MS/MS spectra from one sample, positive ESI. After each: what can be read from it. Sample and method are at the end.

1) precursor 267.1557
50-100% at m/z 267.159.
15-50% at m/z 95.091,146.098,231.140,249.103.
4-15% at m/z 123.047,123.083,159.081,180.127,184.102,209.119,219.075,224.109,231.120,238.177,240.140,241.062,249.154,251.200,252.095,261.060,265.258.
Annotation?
Ion formula probably C15H23O4+. A better scan would help confirm this. RT = 217 s

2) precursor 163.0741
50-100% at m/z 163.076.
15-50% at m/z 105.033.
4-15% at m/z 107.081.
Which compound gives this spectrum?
Ion formula C10H11O2+; adduct and structure open. A better scan would help confirm this. RT = 223 s.
Annotated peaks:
105.033 C7H5O+ (loss of C3H6O)
163.076 C10H11O2+ (precursor)
Structure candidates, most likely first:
Allyl benzoate, C=CCOC(=O)c1ccccc1 as [M+H]+ 34%
Benzoylacetone, CC(=O)CC(=O)c1ccccc1 as [M+H]+ 10%
3-hydroxypropyl benzoate, O=C(OCCCO)c1ccccc1 as [M+H-H2O]+ 5%
not listed 51%

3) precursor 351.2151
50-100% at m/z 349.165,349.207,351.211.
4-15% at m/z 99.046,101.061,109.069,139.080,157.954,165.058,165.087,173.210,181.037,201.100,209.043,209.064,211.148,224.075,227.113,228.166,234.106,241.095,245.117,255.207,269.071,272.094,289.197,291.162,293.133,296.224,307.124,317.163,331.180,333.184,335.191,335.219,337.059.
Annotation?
Ion formula probably C18H32NaO5+. A better scan would help confirm this. RT = 218 s

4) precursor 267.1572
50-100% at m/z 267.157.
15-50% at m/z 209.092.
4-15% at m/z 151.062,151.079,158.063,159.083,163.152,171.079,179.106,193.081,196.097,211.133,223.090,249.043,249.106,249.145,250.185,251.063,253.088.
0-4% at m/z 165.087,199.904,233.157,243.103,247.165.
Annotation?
Ion formula probably C15H23O4+. A better scan would help confirm this. RT = 212 s

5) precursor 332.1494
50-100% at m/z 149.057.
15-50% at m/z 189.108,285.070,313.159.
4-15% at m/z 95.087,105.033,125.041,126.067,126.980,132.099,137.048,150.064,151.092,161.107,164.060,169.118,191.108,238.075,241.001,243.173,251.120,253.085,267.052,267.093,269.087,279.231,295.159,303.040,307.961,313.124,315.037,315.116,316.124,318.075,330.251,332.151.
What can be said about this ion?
Ion formula probably C18H22NO5+. A better scan would help confirm this. Some main peaks are unassigned, so the spectrum may be mixed. RT = 216 s

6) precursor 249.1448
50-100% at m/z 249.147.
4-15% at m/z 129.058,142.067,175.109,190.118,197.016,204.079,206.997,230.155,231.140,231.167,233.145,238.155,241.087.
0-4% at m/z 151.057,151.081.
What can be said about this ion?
Ion formula probably C13H22NaO3+. Another ion of the same compound would help confirm this. RT = 210 s

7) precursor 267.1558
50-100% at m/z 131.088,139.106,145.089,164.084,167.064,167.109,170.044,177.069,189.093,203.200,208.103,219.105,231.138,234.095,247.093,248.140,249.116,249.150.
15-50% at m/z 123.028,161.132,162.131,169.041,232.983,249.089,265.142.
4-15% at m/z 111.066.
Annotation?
Ion formula probably C15H23O4+. A better scan would help confirm this. RT = 214 s

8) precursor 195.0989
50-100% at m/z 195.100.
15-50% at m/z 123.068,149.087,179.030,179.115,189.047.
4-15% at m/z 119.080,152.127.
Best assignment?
Ion formula probably C11H15O3+. A better scan would help confirm this. RT = 211 s

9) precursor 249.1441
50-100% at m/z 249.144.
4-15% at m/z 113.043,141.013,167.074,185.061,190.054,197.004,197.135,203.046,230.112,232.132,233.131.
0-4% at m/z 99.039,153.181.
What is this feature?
Ion formula probably C13H22NaO3+. Another ion of the same compound would help confirm this. RT = 213 s

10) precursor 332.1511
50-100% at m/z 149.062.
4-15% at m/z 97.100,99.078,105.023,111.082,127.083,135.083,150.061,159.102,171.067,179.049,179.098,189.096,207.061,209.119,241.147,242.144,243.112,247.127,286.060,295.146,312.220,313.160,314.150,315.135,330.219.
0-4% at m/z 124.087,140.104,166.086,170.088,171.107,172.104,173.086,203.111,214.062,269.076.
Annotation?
Ion formula C18H22NO5+; adduct and structure open. A better scan would help confirm this. Some main peaks are unassigned, so the spectrum may be mixed. RT = 217 s

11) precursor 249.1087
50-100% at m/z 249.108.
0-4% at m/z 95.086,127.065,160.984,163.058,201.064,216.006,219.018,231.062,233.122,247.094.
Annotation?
Ion formula probably C12H18NaO4+. Another ion of the same compound would help confirm this. RT = 221 s

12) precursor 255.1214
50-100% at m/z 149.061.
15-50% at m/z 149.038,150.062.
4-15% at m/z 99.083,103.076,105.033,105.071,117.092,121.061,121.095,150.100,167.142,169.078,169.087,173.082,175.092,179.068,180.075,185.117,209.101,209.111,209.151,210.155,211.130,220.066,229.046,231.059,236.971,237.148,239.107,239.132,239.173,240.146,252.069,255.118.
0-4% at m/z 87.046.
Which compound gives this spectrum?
Likely 2-[2-(2-hydroxyethoxy)ethoxy]ethyl benzoate, O=C(OCCOCCOCCO)c1ccccc1 (C13H18O5, [M+H]+). Class: Benzene and substituted derivatives. A better scan would help confirm this. RT = 207 s.
Annotated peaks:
103.076 C5H11O2+
105.033 C7H5O+ benzoyl
105.071 C8H9+
117.092 C6H13O2+
149.061 C9H9O2+ (*CCOC(=O)c1ccccc1)
167.142 C11H19O+ (loss of C2O4)
169.087 C9H13O3+ (loss of C4H6O2)
173.082 C8H13O4+ (loss of C5H6O)
185.117 C10H17O3+ (loss of C3H2O2)
211.130 C12H19O3+ (loss of CO2)
Structure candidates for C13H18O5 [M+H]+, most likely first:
2-[2-(2-hydroxyethoxy)ethoxy]ethyl benzoate, O=C(OCCOCCOCCO)c1ccccc1 72%
not listed 28%

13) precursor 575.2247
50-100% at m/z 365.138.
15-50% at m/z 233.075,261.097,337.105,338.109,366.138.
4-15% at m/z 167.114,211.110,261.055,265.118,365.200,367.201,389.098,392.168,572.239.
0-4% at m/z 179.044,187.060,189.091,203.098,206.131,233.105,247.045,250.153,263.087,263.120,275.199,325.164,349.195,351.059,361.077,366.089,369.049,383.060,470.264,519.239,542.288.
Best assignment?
Likely formula C31H36O9 ([M+Na]+, ion C31H36NaO9+). A better scan would help confirm this. RT = 219 s.
Annotated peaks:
265.118 C16H18NaO2+
365.200 C20H29O6+
367.201 C25H28NaO+

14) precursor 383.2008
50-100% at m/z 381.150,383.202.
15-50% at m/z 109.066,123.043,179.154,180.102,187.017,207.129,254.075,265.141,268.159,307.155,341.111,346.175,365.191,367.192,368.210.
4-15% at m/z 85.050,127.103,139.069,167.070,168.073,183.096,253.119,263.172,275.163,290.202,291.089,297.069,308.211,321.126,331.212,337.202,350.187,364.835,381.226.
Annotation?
Precursor loses H2O to 365.191. Low-mass fragments fit 109.066 C7H9O+. RT = 217 s

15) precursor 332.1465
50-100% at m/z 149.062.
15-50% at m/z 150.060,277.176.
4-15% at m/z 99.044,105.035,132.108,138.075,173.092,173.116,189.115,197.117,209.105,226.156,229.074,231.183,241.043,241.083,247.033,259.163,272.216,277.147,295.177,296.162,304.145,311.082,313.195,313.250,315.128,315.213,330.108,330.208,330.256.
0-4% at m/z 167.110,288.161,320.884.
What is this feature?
Ion formula probably C18H22NO5+. A better scan would help confirm this. Some main peaks are unassigned, so the spectrum may be mixed. RT = 206 s

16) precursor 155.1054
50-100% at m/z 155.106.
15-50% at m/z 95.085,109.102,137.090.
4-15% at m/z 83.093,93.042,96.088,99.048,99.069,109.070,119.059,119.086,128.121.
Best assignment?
Likely formula C9H14O2 ([M+H]+, ion C9H15O2+). A better scan would help confirm this. RT = 212 s.
Annotated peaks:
95.085 C7H11+ (loss of C2H4O2)
109.102 C8H13+ (loss of CH2O2)
119.086 C9H11+ (loss of 2 H2O)
155.106 C9H15O2+ (precursor)
Structure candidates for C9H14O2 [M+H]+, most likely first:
5-pent-1-enyloxolan-2-one, CCCC=CC1CCC(=O)O1 14%
5-(3-methylbut-1-enyl)oxolan-2-one, CC(C)C=CC1CCC(=O)O1 3%
not listed 83%

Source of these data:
Source given for the study: environmental samples
MS platform: maXis
Sample metadata: material: soil swab near human cadaver; treatment: cadaver decomposition; method: reverse phase C18, positive ESI, maXis II; setting: semi-arid steppe facility
Study: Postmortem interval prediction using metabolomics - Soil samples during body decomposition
